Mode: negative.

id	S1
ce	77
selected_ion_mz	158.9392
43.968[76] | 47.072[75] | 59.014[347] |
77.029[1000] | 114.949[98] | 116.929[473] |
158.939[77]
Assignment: Reads as inorganic or metal-containing ion. This scan alone may not settle the call. The spectrum may be mixed. Retention time: 9.8 min.

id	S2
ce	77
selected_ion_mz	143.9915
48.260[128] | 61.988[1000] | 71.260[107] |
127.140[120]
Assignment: Reads as salt cluster ion (C2H3NO5Na-). This scan alone may not settle the call. Retention time: 9.8 min.

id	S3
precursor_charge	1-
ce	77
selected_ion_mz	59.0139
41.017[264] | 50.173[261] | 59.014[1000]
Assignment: The ion is C2H3O2-. This scan alone may not settle the call. Retention time: 9.9 min.

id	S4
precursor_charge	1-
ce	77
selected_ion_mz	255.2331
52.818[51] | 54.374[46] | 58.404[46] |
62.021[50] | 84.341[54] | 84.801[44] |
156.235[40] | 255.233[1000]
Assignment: The ion is C16H31O2-. This scan alone may not settle the call. Retention time: 9.9 min.

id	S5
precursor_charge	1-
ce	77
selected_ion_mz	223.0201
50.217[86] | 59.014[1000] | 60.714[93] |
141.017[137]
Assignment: Reads as salt cluster ion (C6H9O6Na2-). Retention time: 9.9 min.

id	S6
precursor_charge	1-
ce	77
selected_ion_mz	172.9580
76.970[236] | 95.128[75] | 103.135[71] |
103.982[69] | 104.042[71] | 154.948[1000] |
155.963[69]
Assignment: Reads as inorganic or metal-containing ion. Retention time: 9.9 min.

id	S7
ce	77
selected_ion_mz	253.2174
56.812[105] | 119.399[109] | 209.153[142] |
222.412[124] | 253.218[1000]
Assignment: The ion is C16H29O2-. This scan alone may not settle the call. Retention time: 9.9 min.

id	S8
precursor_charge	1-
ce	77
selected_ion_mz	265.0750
53.342[278] | 59.014[1000] (C2H3O2-) | 115.600[308] |
150.148[285]
Assignment: Best ion formula, uncertain: C10H17O6S-. This scan alone may not settle the call. Retention time: 9.9 min.

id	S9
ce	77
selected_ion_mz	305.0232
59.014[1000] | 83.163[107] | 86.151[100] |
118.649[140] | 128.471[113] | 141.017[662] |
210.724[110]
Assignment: Reads as salt cluster ion (C8H12O8Na3-). Retention time: 9.9 min.

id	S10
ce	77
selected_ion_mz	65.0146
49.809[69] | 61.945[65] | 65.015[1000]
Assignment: The ion is C3HN2-. This scan alone may not settle the call. Retention time: 9.9 min.

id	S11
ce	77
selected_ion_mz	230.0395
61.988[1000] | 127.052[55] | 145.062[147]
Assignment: No confident formula. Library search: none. Retention time: 9.9 min.

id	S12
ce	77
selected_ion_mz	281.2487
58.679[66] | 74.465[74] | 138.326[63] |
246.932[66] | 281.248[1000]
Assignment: The ion is C18H33O2-. This scan alone may not settle the call. Retention time: 9.9 min.

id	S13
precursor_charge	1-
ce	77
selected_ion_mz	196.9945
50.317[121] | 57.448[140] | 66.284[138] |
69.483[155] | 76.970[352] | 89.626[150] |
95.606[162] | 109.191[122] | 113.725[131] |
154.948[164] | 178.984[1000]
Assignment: Reads as inorganic or metal-containing ion. This scan alone may not settle the call. Retention time: 9.9 min.

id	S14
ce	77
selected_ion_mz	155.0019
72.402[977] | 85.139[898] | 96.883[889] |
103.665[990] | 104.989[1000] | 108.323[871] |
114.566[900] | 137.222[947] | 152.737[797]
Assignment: Best ion formula, uncertain: C3H7O5S-. This scan alone may not settle the call. Some main peaks are unassigned, so the spectrum may be mixed. Retention time: 9.9 min.

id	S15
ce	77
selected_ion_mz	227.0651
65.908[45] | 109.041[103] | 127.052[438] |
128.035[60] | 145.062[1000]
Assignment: No confident formula. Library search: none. Retention time: 9.9 min.

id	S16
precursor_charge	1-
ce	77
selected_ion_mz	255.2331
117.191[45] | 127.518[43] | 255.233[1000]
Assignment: The ion is C16H31O2-. This scan alone may not settle the call. Retention time: 9.9 min.

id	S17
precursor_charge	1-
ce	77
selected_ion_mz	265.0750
52.415[281] | 59.014[1000] (C2H3O2-) | 219.817[277]
Assignment: Best ion formula, uncertain: C10H17O6S-. This scan alone may not settle the call. Retention time: 9.9 min.

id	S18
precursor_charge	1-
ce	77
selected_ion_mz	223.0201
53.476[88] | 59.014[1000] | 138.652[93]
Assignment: Reads as salt cluster ion (C6H9O6Na2-). This scan alone may not settle the call. Retention time: 9.9 min.

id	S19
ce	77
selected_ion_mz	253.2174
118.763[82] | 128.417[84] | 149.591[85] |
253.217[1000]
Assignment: The ion is C16H29O2-. This scan alone may not settle the call. Retention time: 9.9 min.

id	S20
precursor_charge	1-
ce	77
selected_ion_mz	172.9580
52.392[99] | 54.844[91] | 69.189[90] |
76.970[162] (CHO2S-) | 154.948[1000] (C2H3O4S2-) | 158.610[83]
Assignment: The ion is C2H5O5S2-. This scan alone may not settle the call. Retention time: 9.9 min.

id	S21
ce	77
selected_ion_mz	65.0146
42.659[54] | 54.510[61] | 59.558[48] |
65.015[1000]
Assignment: The ion is C3HN2-. This scan alone may not settle the call. Retention time: 9.9 min.

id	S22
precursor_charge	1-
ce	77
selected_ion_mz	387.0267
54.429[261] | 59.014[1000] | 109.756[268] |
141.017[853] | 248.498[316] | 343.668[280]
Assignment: Reads as salt cluster ion (C10H15O10Na4-). This scan alone may not settle the call. Retention time: 9.9 min.

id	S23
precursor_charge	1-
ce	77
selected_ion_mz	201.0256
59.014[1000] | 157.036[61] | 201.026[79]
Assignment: Candidate ion formulas, none certain: C5H13O4S2-, score 0.13. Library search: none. Retention time: 9.9 min.

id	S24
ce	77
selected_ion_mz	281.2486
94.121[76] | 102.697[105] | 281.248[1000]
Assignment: The ion is C18H33O2-. This scan alone may not settle the call. Retention time: 9.9 min.

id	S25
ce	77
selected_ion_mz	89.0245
41.333[97] | 43.019[607] (C2H3O-) | 60.608[121] |
66.940[97] | 83.121[107] | 87.253[98] |
89.025[1000] (precursor)
Assignment: The ion is C3H5O3-. This scan alone may not settle the call. Retention time: 9.9 min.

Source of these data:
Sample origin: Escherichia coli
MS platform: Thermo Orbitrap Exploris 240
Material: bacterial cell pellet
Dose: 4x MIC
Time: 2 h
Strain: clinical isolate
Dataset: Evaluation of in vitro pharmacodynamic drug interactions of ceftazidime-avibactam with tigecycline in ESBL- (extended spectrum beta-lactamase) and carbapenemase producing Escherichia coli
